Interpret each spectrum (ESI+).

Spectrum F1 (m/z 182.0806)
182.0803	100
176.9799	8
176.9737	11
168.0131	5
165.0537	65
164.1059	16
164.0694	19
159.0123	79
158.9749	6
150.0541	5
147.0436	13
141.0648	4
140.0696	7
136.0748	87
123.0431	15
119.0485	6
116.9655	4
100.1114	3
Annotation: Likely Tyrosine, NC(Cc1ccc(O)cc1)C(=O)O (C9H11NO3, [M+H]+). (p = 0.83). RT = 0.8 min.
Peak formulas, by exact mass: m/z 119.0485 C8H7O+ loss of CH5NO2; m/z 123.0431 C7H7O2+ loss of C2H5NO; m/z 136.0748 C8H10NO+ tyrosine immonium; m/z 140.0696 C7H10NO2+ loss of C2H2O; m/z 147.0436 C9H7O2+ loss of H2O + NH3; m/z 150.0541 C8H8NO2+ loss of CH4O; m/z 164.0694 C9H10NO2+ loss of H2O; m/z 165.0537 C9H9O3+ loss of NH3; m/z 182.0803 C9H12NO3+ (precursor)
Possible structures for C9H11NO3 [M+H]+ (probability): Tyrosine, NC(Cc1ccc(O)cc1)C(=O)O (0.83); other (0.17)

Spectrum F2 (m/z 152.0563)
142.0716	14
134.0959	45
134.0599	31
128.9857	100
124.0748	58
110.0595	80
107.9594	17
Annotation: By mass alone: 110.0595 C6H8NO+. No formula scored well. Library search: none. RT = 0.8 min

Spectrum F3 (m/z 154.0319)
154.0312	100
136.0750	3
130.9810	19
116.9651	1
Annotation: Reads as inorganic or metal-containing ion. (p = 0.65). RT = 0.9 min

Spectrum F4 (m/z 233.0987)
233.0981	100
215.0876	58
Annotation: Mass differences fit H2O to 215.0876. Tentative formulas, best first: C14H17OS+ (score 0.73, explains 37%). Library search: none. RT = 1.3 min

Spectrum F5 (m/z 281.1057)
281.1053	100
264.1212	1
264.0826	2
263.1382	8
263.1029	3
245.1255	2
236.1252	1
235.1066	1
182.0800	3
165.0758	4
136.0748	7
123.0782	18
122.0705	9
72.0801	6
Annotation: Best ion formula, uncertain: C12H17N4O2S+. (p = 0.72). RT = 1.6 min.
Peak formulas, by exact mass: m/z 72.0801 C4H10N+; m/z 122.0705 C6H8N3+; m/z 123.0782 C6H9N3+•; m/z 136.0748 C8H10NO+; m/z 165.0758 C7H9N4O+; m/z 281.1053 C12H17N4O2S+ (precursor)
Possible structures (probability): Cc1ncc(Cn2c(C)c(CCO)sc2=O)c(N)n1 as [M+H]+ (0.37); Cc1ncc(C[n+]2csc(C(O)CO)c2C)c(N)n1 as [M]+ (0.09); other (0.54)

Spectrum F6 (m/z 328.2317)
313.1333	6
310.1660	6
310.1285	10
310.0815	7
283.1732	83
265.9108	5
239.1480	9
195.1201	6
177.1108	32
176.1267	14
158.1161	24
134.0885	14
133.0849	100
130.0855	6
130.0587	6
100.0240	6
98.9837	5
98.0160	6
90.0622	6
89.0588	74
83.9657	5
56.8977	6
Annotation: Best ion formula, uncertain: C14H34NO7+. (p = 0.90). RT = 1.7 min.
Peak formulas, by exact mass: m/z 89.0588 C4H9O2+; m/z 133.0849 C6H13O3+; m/z 158.1161 C8H16NO2+; m/z 176.1267 C8H18NO3+; m/z 177.1108 C8H17O4+; m/z 239.1480 C10H23O6+ loss of C4H11NO; m/z 283.1732 C12H27O7+ loss of C2H7N

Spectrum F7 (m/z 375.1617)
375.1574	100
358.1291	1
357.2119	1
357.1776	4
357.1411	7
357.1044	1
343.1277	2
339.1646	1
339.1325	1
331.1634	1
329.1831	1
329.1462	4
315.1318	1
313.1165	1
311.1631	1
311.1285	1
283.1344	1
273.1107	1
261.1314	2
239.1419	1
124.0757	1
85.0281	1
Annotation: By mass alone: 85.0281 C4H5O2+. No formula scored well. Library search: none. RT = 3.6 min

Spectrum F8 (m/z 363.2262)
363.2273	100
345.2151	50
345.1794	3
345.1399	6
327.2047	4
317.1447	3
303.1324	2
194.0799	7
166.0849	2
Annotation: Ion formula C20H31N2O4+; adduct and structure open. A better scan would help confirm this. (p = 0.97). RT = 3.8 min.
Peak formulas, by exact mass: m/z 166.0849 C9H12NO2+; m/z 194.0799 C10H12NO3+; m/z 327.2047 C20H27N2O2+ loss of 2 H2O; m/z 345.2151 C20H29N2O3+ loss of H2O; m/z 363.2273 C20H31N2O4+ (precursor)

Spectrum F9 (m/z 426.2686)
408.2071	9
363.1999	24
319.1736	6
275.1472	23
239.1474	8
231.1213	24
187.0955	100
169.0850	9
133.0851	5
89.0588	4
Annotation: Best ion formula, uncertain: C19H40NO9+. Another ion of the same compound would help confirm this. (p = 0.53). RT = 4.5 min.
Peak formulas, by exact mass: m/z 89.0588 C4H9O2+; m/z 133.0851 C6H13O3+; m/z 169.0850 C9H13O3+; m/z 187.0955 C9H15O4+; m/z 231.1213 C11H19O5+; m/z 239.1474 C10H23O6+

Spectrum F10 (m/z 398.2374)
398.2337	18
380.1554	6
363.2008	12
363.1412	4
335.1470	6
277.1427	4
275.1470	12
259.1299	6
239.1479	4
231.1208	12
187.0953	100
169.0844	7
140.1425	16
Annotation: By mass alone: 140.1425 C9H18N+. Tentative formulas, best first: C17H36NO9+ (score 0.12, explains 37%). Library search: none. RT = 4.5 min

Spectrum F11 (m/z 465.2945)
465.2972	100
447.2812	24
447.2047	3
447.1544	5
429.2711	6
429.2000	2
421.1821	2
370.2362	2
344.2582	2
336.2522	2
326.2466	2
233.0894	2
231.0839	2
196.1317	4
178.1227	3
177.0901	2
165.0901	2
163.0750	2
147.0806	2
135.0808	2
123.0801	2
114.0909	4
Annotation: Mass differences fit 2 H2O to 429.2711. By mass alone: 165.0901 C10H13O2+, 114.0909 C6H12NO+. No formula scored well. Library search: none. RT = 4.5 min

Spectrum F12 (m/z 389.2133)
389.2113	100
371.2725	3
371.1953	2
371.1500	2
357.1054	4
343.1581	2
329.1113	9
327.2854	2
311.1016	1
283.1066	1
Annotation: Ion formula C17H34NaO8+; adduct and structure open. Another ion of the same compound would help confirm this. RT = 4.6 min

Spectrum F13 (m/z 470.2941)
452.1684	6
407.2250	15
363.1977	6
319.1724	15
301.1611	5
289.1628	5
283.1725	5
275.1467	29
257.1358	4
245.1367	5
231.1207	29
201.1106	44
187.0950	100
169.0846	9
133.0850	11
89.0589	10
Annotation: Best ion formula, uncertain: C21H44NO10+. Another ion of the same compound would help confirm this. (p = 0.62). RT = 4.7 min.
Peak formulas, by exact mass: m/z 89.0589 C4H9O2+; m/z 133.0850 C6H13O3+; m/z 169.0846 C9H13O3+; m/z 187.0950 C9H15O4+; m/z 201.1106 C10H17O4+; m/z 231.1207 C11H19O5+; m/z 245.1367 C12H21O5+; m/z 257.1358 C13H21O5+; m/z 283.1725 C12H27O7+; m/z 407.2250 C19H35O9+ loss of C2H9NO

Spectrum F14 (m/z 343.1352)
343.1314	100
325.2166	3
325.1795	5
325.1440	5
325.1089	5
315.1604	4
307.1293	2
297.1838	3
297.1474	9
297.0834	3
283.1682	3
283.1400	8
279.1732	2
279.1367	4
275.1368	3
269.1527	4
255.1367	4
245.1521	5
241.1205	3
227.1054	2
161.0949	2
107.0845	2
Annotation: By mass alone: 107.0845 C8H11+. No formula scored well. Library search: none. RT = 4.8 min

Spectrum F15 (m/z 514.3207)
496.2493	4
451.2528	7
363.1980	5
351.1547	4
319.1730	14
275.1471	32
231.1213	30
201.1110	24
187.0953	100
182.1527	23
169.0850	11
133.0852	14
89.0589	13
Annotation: Best ion formula, uncertain: C23H48NO11+. Another ion of the same compound would help confirm this. (p = 0.85). RT = 4.8 min.
Peak formulas, by exact mass: m/z 89.0589 C4H9O2+; m/z 133.0852 C6H13O3+; m/z 169.0850 C9H13O3+; m/z 182.1527 C11H20NO+; m/z 187.0953 C9H15O4+; m/z 201.1110 C10H17O4+; m/z 231.1213 C11H19O5+; m/z 275.1471 C13H23O6+

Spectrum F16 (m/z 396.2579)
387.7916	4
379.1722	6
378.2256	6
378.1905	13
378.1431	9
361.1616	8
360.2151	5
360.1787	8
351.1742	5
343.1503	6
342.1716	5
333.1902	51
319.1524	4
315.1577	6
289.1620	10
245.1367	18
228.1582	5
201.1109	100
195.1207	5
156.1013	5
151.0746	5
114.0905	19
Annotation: By mass alone: 151.0746 C9H11O2+, 114.0905 C6H12NO+. No formula scored well. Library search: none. RT = 4.9 min

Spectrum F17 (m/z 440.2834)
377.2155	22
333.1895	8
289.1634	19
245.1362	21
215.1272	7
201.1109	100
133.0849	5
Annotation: Best ion formula, uncertain: C20H42NO9+. (p = 0.72). RT = 5.1 min.
Peak formulas, by exact mass: m/z 133.0849 C6H13O3+; m/z 201.1109 C10H17O4+
Possible structures for C20H38O9 [M+NH4]+ (probability): CCOCCOCCOCCOCCOCCOC(=O)CCCCCCC(=O)O (in silico) (0.12); CCOCCOCCOC(=O)CCCCCCC(=O)OCCOCCOCCO (in silico) (0.05); other (0.83)

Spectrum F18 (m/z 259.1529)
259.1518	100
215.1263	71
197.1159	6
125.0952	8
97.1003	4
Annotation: [M+H]+ of C13H22O5; a weak lead is 1,4,7-trioxacyclohexadecane-8,16-dione, O=C1CCCCCCCC(=O)OCCOCCO1 or something close to it. (p = 0.51). RT = 5.1 min.
Peak formulas, by exact mass: m/z 97.1003 C7H13+; m/z 125.0952 C8H13O+; m/z 197.1159 C11H17O3+ loss of C2H6O2; m/z 215.1263 C11H19O4+ loss of C2H4O; m/z 259.1518 C13H23O5+ (precursor)
Possible structures (probability): 1,4,7-trioxacyclohexadecane-8,16-dione, O=C1CCCCCCCC(=O)OCCOCCO1 as [M+H]+ (0.35); 9-[2-(2-hydroxyethoxy)ethoxy]-9-oxononanoic acid, O=C(O)CCCCCCCC(=O)OCCOCCO as [M+H-H2O]+ (0.05); bis(2-hydroxyethyl) nonanedioate, O=C(CCCCCCCC(=O)OCCO)OCCO as [M+H-H2O]+ (0.04); other (0.56)

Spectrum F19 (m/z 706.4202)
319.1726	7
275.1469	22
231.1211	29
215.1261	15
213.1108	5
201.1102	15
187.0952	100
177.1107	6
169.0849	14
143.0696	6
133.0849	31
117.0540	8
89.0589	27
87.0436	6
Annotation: Ion C31H64NO16+, likely [M+NH4]+ of C31H60O16; structure open. (p = 0.87). RT = 5.4 min.
Peak formulas, by exact mass: m/z 87.0436 C4H7O2+; m/z 89.0589 C4H9O2+; m/z 117.0540 C5H9O3+; m/z 133.0849 C6H13O3+; m/z 143.0696 C7H11O3+; m/z 169.0849 C9H13O3+; m/z 177.1107 C8H17O4+; m/z 187.0952 C9H15O4+; m/z 201.1102 C10H17O4+; m/z 213.1108 C11H17O4+; m/z 215.1261 C11H19O4+; m/z 231.1211 C11H19O5+; m/z 275.1469 C13H23O6+; m/z 319.1726 C15H27O7+
Possible structures for C31H60O16 [M+NH4]+ (probability): O=C(O)CCCCCC(=O)OCCOCCOCCOCCOCCOCCOCCOCCOCCOCCOCCOCCO (in silico) (0.12); O=C(CCCCCC(=O)OCCOCCOCCOCCOCCOCCO)OCCOCCOCCOCCOCCOCCO (in silico) (0.04); other (0.84)

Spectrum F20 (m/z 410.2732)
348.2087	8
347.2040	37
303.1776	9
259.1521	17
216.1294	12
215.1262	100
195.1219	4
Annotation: Tentative formulas, best first: C19H40NO8+ (score 0.26, explains 34%). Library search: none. RT = 5.5 min

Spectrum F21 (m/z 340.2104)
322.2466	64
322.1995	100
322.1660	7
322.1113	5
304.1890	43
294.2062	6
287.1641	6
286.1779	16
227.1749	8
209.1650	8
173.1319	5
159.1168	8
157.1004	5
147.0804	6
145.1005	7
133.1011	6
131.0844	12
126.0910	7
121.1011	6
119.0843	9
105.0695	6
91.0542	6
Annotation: Ion C18H30NO5+, likely [M+H]+ of C18H29NO5; structure open. (p = 0.80). RT = 5.5 min.
Peak formulas, by exact mass: m/z 91.0542 C7H7+; m/z 105.0695 C8H9+; m/z 119.0843 C9H11+; m/z 121.1011 C9H13+; m/z 126.0910 C7H12NO+; m/z 131.0844 C10H11+; m/z 133.1011 C10H13+; m/z 145.1005 C11H13+; m/z 157.1004 C12H13+; m/z 173.1319 C13H17+; m/z 286.1779 C18H24NO2+ loss of 3 H2O; m/z 304.1890 C18H26NO3+ loss of 2 H2O; m/z 322.1995 C18H28NO4+ loss of H2O

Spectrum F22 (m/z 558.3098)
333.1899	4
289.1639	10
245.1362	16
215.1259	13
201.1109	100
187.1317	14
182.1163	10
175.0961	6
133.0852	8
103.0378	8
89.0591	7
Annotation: Ion C24H48NO13+, likely [M+NH4]+ of C24H44O13; structure open. (p = 0.90). RT = 5.5 min.
Peak formulas, by exact mass: m/z 89.0591 C4H9O2+; m/z 103.0378 C4H7O3+; m/z 133.0852 C6H13O3+; m/z 175.0961 C8H15O4+; m/z 182.1163 C10H16NO2+; m/z 187.1317 C10H19O3+; m/z 201.1109 C10H17O4+; m/z 215.1259 C11H19O4+; m/z 245.1362 C12H21O5+
Possible structures for C24H44O13 [M+NH4]+ (probability): O=C(O)CCCCCCC(=O)OCCOCCOCCOCCOCCOCCOCCOCC(=O)O (in silico) (0.14); other (0.86)

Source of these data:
Source given for the study: environmental samples
MS platform: LTQ Orbitrap Elite
Material: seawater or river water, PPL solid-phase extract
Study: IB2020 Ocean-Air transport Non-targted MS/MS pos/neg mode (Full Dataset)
